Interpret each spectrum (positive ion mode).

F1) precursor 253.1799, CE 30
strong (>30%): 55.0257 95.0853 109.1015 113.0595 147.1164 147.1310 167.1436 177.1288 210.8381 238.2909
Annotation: Tentative composition C15H25O3+. The spectrum may be mixed. Retention time: 103 s.
Assigned peaks: 167.1436 C11H19O+ (C4H6O2 lost) | 147.1164 C11H15+ (C4H10O3 lost) | 113.0595 C6H9O2+ (C9H16O lost) | 109.1015 C8H13+ (C7H12O3 lost) | 95.0853 C7H11+ (C8H14O3 lost)

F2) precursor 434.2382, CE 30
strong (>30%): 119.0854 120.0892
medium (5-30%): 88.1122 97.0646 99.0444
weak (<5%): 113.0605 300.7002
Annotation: Small ions: 119.0854 C9H11+, 97.0646 C6H9O+, 88.1122 C5H14N+. Formula: undetermined. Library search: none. The spectrum may be mixed. Retention time: 104 s.

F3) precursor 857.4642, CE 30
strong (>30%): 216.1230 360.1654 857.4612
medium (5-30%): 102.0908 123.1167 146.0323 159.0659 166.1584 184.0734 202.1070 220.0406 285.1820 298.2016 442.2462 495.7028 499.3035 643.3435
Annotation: Small ions: 166.1584 C11H20N+, 159.0659 C8H7N4+, 123.1167 C9H15+, 102.0908 C5H12NO+. Formula: undetermined. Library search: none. Retention time: 104 s.

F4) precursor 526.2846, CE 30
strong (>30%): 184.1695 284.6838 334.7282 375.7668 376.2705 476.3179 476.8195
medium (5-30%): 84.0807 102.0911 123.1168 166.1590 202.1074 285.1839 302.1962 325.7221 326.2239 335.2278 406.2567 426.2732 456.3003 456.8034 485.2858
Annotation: Small ions: 166.1590 C11H20N+, 123.1168 C9H15+, 102.0911 C5H12NO+, 84.0807 C5H10N+. Possible markers: 84.0807 (lysine or pipecolate immonium). Formula: undetermined. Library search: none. The spectrum may be mixed. Retention time: 104 s.

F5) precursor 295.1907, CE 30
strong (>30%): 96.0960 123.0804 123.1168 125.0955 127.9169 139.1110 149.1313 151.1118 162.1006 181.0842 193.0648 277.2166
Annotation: Ion formula C17H27O4+; adduct and structure open. This scan alone may not settle the call. The spectrum may be mixed. Retention time: 104 s.

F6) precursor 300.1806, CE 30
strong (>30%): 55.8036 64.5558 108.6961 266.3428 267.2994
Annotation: Ion formula C15H26NO5+; adduct and structure open. This scan alone may not settle the call. Much of the strong signal is not assigned to this ion. Retention time: 104 s.

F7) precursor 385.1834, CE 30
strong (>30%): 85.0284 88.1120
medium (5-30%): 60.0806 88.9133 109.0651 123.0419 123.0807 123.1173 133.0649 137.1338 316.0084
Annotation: Small ions: 123.0807 C8H11O+, 88.1120 C5H14N+, 85.0284 C4H5O2+, 60.0806 C3H10N+. Possible markers: 85.0284 (the acylcarnitine marker). Formula: undetermined. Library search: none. The spectrum may be mixed. Retention time: 104 s.

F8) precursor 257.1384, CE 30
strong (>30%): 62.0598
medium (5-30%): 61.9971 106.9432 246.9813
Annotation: Ion formula C13H21O5+; adduct and structure open. This ion alone may not settle the call. Much of the strong signal is not assigned to this ion. The spectrum may be mixed. Retention time: 104 s.

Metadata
Sample origin: Caenorhabditis elegans
Mass spectrometer: Thermo Orbitrap ID-X Tribrid
Genotype: osm-8(dr170) mutant
Time: day 1 adult
Medium: NGM plates with OP50, 51 mM NaCl
Material: whole worms (day 1 adults)
Method: positive mode lipidomics, C18
Sample: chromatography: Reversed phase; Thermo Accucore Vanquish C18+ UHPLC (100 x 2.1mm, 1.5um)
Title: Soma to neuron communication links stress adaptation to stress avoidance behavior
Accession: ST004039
